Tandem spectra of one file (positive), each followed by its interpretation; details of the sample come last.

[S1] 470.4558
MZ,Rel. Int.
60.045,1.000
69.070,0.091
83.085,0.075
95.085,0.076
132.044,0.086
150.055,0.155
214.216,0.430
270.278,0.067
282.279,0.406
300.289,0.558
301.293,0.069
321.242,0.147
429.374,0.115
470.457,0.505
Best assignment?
Likely the lipid Cer 29:0;O2 (C29H59NO3, [M+H]+). (p = 0.86). Observed at 566 s.
Annotated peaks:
  470.457: C29H60NO3+ (precursor)
  300.289: C18H38NO2+ loss of C11H22O
  282.279: C18H36NO+ loss of C11H24O2
  270.278: C17H36NO+
  214.216: C13H28NO+
  95.085: C7H11+
  83.085: C6H11+
  69.070: C5H9+
  60.045: C2H6NO+

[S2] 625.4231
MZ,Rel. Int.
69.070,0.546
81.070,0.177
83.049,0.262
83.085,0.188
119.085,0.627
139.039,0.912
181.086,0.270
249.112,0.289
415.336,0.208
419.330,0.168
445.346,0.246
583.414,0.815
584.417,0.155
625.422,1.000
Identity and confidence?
Neutral losses: C2H2O to 583.414. Tentative formulas, best first: C42H57O4+ 0.52. If right, neutral C42H56O4, [M+H]+. Assuming C42H57O4+: peaks explained: 583.414 C40H55O3+, 445.346 C32H45O+, 419.330 C30H43O+, 415.336 C31H43+, 249.112 C14H17O4+, 181.086 C10H13O3+, 139.039 C7H7O3+, 119.085 C9H11+, 83.085 C6H11+, 83.049 C5H7O+, 81.070 C6H9+, 69.070 C5H9+. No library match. Observed at 567 s.

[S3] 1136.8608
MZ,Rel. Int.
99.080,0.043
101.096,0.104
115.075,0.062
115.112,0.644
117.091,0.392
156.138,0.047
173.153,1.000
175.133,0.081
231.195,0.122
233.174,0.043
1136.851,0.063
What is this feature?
By mass alone: 173.153 C10H21O2+, 117.091 C6H13O2+, 115.112 C7H15O+, 115.075 C6H11O2+, 101.096 C6H13O+. Formula: undetermined. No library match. Observed at 568 s.

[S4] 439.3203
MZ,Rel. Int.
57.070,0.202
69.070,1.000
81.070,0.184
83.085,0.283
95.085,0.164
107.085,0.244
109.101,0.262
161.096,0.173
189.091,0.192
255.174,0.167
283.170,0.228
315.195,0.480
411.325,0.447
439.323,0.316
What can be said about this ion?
Best ion formula, uncertain: C29H43O3+. (p = 0.79). Observed at 570 s.
Annotated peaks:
  439.323: C29H43O3+ (precursor)
  411.325: C28H43O2+ loss of CO
  315.195: C20H27O3+ loss of C9H16
  283.170: C19H23O2+ loss of C10H20O
  255.174: C18H23O+ loss of C11H20O2
  189.091: C12H13O2+
  161.096: C11H13O+
  109.101: C8H13+
  107.085: C8H11+
  95.085: C7H11+
  83.085: C6H11+
  81.070: C6H9+
  69.070: C5H9+
  57.070: C4H9+

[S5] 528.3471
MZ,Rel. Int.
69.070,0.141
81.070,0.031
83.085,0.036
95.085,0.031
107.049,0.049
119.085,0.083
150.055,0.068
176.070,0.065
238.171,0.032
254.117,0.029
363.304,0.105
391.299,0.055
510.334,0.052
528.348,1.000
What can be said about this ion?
Tentative formulas, best first: C35H46NO3+ 0.86. Assuming C35H46NO3+: main product ions: 510.334 C35H44NO2+, 391.299 C28H39O+, 363.304 C27H39+, 254.117 C16H16NO2+, 176.070 C10H10NO2+, 150.055 C8H8NO2+, 119.085 C9H11+, 107.049 C7H7O+, 95.085 C7H11+, 83.085 C6H11+, 81.070 C6H9+, 69.070 C5H9+. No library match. Observed at 574 s.

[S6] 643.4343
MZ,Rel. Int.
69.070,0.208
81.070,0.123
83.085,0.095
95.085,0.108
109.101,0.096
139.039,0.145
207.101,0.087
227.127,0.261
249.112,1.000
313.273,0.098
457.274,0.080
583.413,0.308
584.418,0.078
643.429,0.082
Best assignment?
Neutral losses: C2H4O2 to 583.413. Tentative formulas, best first: C42H59O5+ 0.89. Assuming C42H59O5+: assigned ions: 583.413 C40H55O3+, 457.274 C31H37O3+, 313.273 C19H37O3+, 249.112 C14H17O4+, 227.127 C12H19O4+, 207.101 C12H15O3+, 139.039 C7H7O3+, 109.101 C8H13+, 95.085 C7H11+, 83.085 C6H11+, 81.070 C6H9+, 69.070 C5H9+. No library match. Observed at 576 s.

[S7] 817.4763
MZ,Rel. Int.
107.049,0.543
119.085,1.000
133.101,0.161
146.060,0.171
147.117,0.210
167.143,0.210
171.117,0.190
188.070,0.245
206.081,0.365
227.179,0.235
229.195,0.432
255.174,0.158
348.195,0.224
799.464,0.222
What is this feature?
Neutral losses: H2O to 799.464. By mass alone: 171.117 C13H15+, 167.143 C11H19O+, 147.117 C11H15+, 133.101 C10H13+, 119.085 C9H11+, 107.049 C7H7O+. Formula: undetermined. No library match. Observed at 577 s.

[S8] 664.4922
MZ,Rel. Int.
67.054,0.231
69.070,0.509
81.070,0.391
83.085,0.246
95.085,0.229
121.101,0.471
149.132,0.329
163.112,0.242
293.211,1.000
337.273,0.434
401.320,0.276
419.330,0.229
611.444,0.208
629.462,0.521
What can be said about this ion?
By mass alone: 163.112 C11H15O+, 149.132 C11H17+, 95.085 C7H11+, 83.085 C6H11+, 81.070 C6H9+, 69.070 C5H9+, 67.054 C5H7+. Formula: undetermined. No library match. Observed at 578 s.

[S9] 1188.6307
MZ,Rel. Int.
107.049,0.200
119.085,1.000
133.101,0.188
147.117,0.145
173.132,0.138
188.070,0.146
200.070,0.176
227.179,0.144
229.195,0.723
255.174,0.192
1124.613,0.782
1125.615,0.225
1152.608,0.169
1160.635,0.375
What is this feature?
Neutral losses: CO to 1160.635, 2 H2O to 1152.608, CH2O2 + H2O to 1124.613. By mass alone: 173.132 C13H17+, 147.117 C11H15+, 133.101 C10H13+, 119.085 C9H11+, 107.049 C7H7O+. Formula: undetermined. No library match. Observed at 579 s.

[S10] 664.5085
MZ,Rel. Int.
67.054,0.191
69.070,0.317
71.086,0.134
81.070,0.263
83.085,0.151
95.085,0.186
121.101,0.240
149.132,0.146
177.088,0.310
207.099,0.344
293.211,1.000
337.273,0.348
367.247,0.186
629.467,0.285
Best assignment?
By mass alone: 149.132 C11H17+, 95.085 C7H11+, 83.085 C6H11+, 81.070 C6H9+, 71.086 C5H11+, 69.070 C5H9+, 67.054 C5H7+. Formula: undetermined. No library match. Observed at 580 s.

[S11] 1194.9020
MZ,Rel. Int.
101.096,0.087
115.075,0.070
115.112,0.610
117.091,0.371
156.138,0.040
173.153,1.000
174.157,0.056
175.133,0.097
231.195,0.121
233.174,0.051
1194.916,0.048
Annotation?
By mass alone: 173.153 C10H21O2+, 117.091 C6H13O2+, 115.112 C7H15O+, 115.075 C6H11O2+, 101.096 C6H13O+. Formula: undetermined. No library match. Observed at 582 s.

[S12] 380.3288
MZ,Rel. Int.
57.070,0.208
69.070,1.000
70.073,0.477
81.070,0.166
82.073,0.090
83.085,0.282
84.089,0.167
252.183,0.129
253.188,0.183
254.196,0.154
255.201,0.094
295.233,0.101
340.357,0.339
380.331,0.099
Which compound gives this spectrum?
By mass alone: 83.085 C6H11+, 81.070 C6H9+, 69.070 C5H9+, 57.070 C4H9+. Formula: undetermined. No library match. Observed at 590 s.

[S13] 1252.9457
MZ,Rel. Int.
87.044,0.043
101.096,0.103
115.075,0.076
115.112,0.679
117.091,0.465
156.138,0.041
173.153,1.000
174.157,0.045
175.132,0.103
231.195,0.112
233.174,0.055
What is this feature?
By mass alone: 173.153 C10H21O2+, 117.091 C6H13O2+, 115.112 C7H15O+, 115.075 C6H11O2+, 101.096 C6H13O+. Formula: undetermined. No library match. Observed at 596 s.

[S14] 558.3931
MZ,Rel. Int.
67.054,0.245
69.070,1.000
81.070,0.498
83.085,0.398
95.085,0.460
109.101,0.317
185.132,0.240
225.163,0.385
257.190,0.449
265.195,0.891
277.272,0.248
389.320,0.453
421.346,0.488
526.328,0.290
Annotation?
Tentative formulas, best first: C37H52NO3+ 0.70. Assuming C37H52NO3+: assigned ions: 421.346 C30H45O+, 389.320 C29H41+, 265.195 C20H25+, 257.190 C18H25O+, 225.163 C17H21+, 185.132 C14H17+, 109.101 C8H13+, 95.085 C7H11+, 83.085 C6H11+, 81.070 C6H9+, 69.070 C5H9+, 67.054 C5H7+. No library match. Observed at 596 s.

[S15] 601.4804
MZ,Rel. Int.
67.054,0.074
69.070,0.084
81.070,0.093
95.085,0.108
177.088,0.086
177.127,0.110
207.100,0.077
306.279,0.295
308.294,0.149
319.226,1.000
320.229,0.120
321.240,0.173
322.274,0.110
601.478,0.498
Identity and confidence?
By mass alone: 95.085 C7H11+, 81.070 C6H9+, 69.070 C5H9+, 67.054 C5H7+. Formula: undetermined. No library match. Observed at 605 s.

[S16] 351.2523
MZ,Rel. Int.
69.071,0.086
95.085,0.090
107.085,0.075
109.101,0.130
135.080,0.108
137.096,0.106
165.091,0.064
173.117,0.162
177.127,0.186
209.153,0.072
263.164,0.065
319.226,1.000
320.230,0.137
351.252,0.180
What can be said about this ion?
Ion C21H35O4+, likely [M+H]+ of C21H34O4; structure open. (p = 0.81). Observed at 607 s.
Annotated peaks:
  351.252: C21H35O4+ (precursor)
  319.226: C20H31O3+ loss of CH4O
  263.164: C16H23O3+ loss of C5H12O
  209.153: C13H21O2+ loss of C8H14O2
  177.127: C12H17O+ loss of C9H18O3
  173.117: C9H17O3+ loss of C12H18O
  165.091: C10H13O2+ loss of C11H22O2
  137.096: C9H13O+
  135.080: C9H11O+
  109.101: C8H13+
  107.085: C8H11+
  95.085: C7H11+
  69.071: C5H9+

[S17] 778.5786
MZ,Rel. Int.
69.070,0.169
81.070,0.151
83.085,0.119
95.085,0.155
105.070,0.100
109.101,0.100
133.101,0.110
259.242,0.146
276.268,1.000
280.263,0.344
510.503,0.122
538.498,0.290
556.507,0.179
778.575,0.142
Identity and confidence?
Likely the lipid HexCer 37:2;O3 (C43H81NO9, [M+Na]+). This ion alone may not settle the call. (p = 0.75). Observed at 608 s.
Annotated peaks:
  778.575: C43H81NNaO9+ (precursor)
  510.503: C36H64N+
  280.263: C18H34NO+
  276.268: C19H34N+
  259.242: C19H31+
  133.101: C10H13+
  109.101: C8H13+
  105.070: C8H9+
  95.085: C7H11+
  83.085: C6H11+
  81.070: C6H9+
  69.070: C5H9+

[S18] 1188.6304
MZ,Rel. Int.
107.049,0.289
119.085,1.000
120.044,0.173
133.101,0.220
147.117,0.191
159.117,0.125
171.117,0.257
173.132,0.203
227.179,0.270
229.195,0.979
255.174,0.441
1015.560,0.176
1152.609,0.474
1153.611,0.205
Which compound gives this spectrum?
Neutral losses: 2 H2O to 1152.609. By mass alone: 173.132 C13H17+, 171.117 C13H15+, 159.117 C12H15+, 147.117 C11H15+, 133.101 C10H13+, 119.085 C9H11+, 107.049 C7H7O+. Formula: undetermined. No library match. Observed at 614 s.

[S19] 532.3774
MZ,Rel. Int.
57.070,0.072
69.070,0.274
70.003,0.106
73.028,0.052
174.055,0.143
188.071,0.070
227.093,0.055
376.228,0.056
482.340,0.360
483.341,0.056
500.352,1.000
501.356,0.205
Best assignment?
Neutral losses: CH4O to 500.352. By mass alone: 73.028 C3H5O2+, 69.070 C5H9+, 57.070 C4H9+. Tentative formulas, best first: C35H50NO3+ 0.35. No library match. Observed at 621 s.

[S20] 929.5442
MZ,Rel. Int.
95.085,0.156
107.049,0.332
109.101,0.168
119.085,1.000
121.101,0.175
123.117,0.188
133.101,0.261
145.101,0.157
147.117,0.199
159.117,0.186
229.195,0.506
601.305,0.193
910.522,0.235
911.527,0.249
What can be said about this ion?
By mass alone: 159.117 C12H15+, 147.117 C11H15+, 145.101 C11H13+, 133.101 C10H13+, 123.117 C9H15+, 119.085 C9H11+, 109.101 C8H13+, 107.049 C7H7O+, 95.085 C7H11+. Formula: undetermined. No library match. Observed at 635 s.

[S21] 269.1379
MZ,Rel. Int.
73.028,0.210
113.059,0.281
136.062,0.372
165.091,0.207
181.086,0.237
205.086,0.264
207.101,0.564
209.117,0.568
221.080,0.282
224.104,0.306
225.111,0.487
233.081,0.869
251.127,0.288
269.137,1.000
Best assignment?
Ion C14H21O5+, likely [M+H]+ of C14H20O5; structure open. (p = 0.91). Observed at 699 s.
Annotated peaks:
  269.137: C14H21O5+ (precursor)
  251.127: C14H19O4+ loss of H2O
  225.111: C12H17O4+ loss of C2H4O
  224.104: C12H16O4+•
  221.080: C12H13O4+ loss of C2H8O
  209.117: C12H17O3+ loss of C2H4O2
  207.101: C12H15O3+ loss of C2H6O2
  205.086: C12H13O3+ loss of C2H8O2
  181.086: C10H13O3+ loss of C4H8O2
  165.091: C10H13O2+ loss of C4H8O3
  113.059: C6H9O2+ loss of C8H12O3
  73.028: C3H5O2+ loss of C11H16O3
Chance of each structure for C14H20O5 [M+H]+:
  COc1cc(C(C)=CC(C)(O)C(C)O)oc(=O)c1C (10%)
  Chenopodolan A, COC1=C(C)OC2OC(C)=CC(C(C)(O)C(C)O)=C12 (5%)
  not listed (85%)

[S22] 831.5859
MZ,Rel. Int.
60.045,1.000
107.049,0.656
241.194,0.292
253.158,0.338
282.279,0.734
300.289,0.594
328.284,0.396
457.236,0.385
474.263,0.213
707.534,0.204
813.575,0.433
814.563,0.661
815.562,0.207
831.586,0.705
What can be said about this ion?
Neutral losses: H2O to 813.575. By mass alone: 107.049 C7H7O+, 60.045 C2H6NO+. Formula: undetermined. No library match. Observed at 726 s.

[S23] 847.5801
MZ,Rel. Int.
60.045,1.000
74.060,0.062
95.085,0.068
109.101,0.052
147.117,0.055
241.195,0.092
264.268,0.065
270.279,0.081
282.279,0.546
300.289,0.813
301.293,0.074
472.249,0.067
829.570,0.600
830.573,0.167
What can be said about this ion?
Neutral losses: H2O to 829.570. By mass alone: 147.117 C11H15+, 109.101 C8H13+, 95.085 C7H11+, 74.060 C3H8NO+, 60.045 C2H6NO+. Formula: undetermined. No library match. Observed at 727 s.

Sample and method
Organism: Alternaria
MS platform: Q Exactive
Method: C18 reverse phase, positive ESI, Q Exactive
Time: 3 weeks
Extract: ethyl acetate
Material: fungal culture extract
Title: Chemical and Genetic Fungal Diversity
Repository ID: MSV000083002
